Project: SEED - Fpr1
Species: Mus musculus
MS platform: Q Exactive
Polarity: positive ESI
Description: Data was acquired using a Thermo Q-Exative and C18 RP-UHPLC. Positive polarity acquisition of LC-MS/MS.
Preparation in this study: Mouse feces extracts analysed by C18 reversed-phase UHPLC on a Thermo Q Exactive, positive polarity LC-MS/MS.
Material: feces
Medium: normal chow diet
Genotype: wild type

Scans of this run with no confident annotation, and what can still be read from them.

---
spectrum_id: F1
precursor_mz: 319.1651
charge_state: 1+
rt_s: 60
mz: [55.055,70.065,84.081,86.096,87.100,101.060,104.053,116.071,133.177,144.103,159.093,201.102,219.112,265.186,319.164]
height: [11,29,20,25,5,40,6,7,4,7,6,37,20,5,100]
label: ["C4H7+","C4H8N+","C5H10N+","C5H12N+",null,"C5H9O2+",null,"C5H10NO2+",null,"C7H14NO2+",null,"C12H13N2O+","C12H15N2O2+",null,"precursor"]
Call: Tentative composition C17H23N2O4+. Confidence 0.74.

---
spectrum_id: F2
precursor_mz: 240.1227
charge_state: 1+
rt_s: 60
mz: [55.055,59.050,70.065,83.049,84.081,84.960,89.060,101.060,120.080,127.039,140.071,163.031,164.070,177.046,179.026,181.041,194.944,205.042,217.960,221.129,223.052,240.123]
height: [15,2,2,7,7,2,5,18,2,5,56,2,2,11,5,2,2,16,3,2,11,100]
label: ["C4H7+",null,null,"C5H7O+","C5H10N+",null,"C4H9O2+","C5H9O2+",null,"C6H7O3+","C7H10NO2+",null,null,null,null,null,null,null,null,null,null,"precursor"]
Call: Composition C12H18NO4+; not identified further. A better scan would help confirm this. Confidence 0.97.
Structure candidates for C12H17NO4 [M+H]+, most likely first: CCc1c(O)c(=O)ccn1CCCCC(=O)O (in silico), p=16%; other, p=84%

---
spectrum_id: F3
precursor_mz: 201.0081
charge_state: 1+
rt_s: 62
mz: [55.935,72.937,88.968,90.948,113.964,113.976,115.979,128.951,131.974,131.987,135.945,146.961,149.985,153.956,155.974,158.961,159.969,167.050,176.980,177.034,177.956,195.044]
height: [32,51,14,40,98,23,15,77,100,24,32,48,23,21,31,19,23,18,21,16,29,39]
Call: Likely inorganic or metal-containing ion. Confidence 0.80.

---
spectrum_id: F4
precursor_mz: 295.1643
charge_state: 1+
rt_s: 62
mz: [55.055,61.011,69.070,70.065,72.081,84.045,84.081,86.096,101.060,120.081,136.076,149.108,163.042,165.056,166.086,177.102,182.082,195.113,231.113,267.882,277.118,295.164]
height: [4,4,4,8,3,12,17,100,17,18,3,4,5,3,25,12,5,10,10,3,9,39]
label: ["C4H7+",null,"C5H9+","C4H8N+",null,"C4H6NO+","C5H10N+","C5H12N+","C5H9O2+","C8H10N+",null,null,null,null,"C9H12NO2+","C10H13N2O+","C9H12NO3+","C10H15N2O2+","C13H15N2O2+",null,null,"precursor"]
Call: Likely Ile-Tyr, CCC(C)C(N)C(=O)NC(Cc1ccc(O)cc1)C(=O)O or a close isomer (C15H22N2O4, [M+H]+). Confidence 0.73.
Structure candidates for C15H22N2O4 [M+H]+, most likely first: H-Leu-Tyr-OH, CC(C)CC(N)C(=O)NC(Cc1ccc(O)cc1)C(=O)O, p=17%; Ile-Tyr, CCC(C)C(N)C(=O)NC(Cc1ccc(O)cc1)C(=O)O, p=10%; other, p=73%

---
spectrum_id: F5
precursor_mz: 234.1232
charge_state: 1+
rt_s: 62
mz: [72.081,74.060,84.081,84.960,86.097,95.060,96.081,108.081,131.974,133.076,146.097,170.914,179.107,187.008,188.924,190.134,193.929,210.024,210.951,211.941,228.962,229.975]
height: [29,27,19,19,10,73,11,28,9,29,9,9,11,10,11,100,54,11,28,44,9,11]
label: ["C4H10N+","C3H8NO+","C5H10N+",null,"C5H12N+","C5H7N2+","C6H10N+","C7H10N+",null,"C8H9N2+","C10H12N+",null,"C11H15O2+",null,null,"C11H16N3+",null,null,null,null,null,null]
Call: Tentative composition C12H16N3O2+. Confidence 0.65.
Structure candidates for C12H15N3O2 [M+H]+, most likely first: Cc1ccc(C)n1C(Cc1cnc[nH]1)C(=O)O, p=41%; Cc1cc(C(=O)O)c(C)n1CCc1cnc[nH]1, p=9%; other, p=50%

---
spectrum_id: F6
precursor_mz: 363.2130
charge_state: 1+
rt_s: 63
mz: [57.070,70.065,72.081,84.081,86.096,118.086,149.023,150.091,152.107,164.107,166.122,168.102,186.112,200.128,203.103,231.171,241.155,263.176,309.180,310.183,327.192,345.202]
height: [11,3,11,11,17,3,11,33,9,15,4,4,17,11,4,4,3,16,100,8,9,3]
label: ["C4H9+",null,"C4H10N+","C5H10N+","C5H12N+",null,"C8H5O3+","C9H12NO+","C9H14NO+","C10H14NO+","C10H16NO+",null,"C9H16NO3+","C10H18NO3+",null,null,null,"C15H23N2O2+","C16H25N2O4+",null,"C16H27N2O5+",null]
Call: Likely formula C16H30N2O7 ([M+H]+, ion C16H31N2O7+). Confidence 0.74.

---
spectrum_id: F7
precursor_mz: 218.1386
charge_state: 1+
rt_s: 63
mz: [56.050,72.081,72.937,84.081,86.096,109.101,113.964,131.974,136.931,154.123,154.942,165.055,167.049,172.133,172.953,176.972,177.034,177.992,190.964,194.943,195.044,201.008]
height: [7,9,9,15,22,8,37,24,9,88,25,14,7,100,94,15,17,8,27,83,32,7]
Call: Composition C10H20NO4+; not identified further. Much of the strong signal is not assigned to this ion.

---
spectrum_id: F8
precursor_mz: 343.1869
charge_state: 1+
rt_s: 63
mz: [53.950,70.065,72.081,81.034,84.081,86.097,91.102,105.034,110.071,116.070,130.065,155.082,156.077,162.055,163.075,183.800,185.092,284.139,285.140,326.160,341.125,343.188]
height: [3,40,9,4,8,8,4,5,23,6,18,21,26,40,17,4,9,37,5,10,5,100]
label: [null,"C4H8N+","C4H10N+","C5H5O+","C5H10N+","C5H12N+",null,"C7H5O+","C5H8N3+","C5H10NO2+","C9H8N+","C7H11N2O2+","C6H10N3O2+","C9H8NO2+","C10H11O2+",null,"C6H11N5O2+•","C16H18N3O2+",null,"C17H20N5O2+",null,"precursor"]
Call: Likely formula C17H22N6O2 ([M+H]+, ion C17H23N6O2+). A better scan would help confirm this. Confidence 0.82.
Structure candidates for C17H22N6O2 [M+H]+, most likely first: NC(N)=NCCCC1NC(=O)C(Cc2c[nH]c3ccccc23)NC1=O, p=40%; other, p=60%
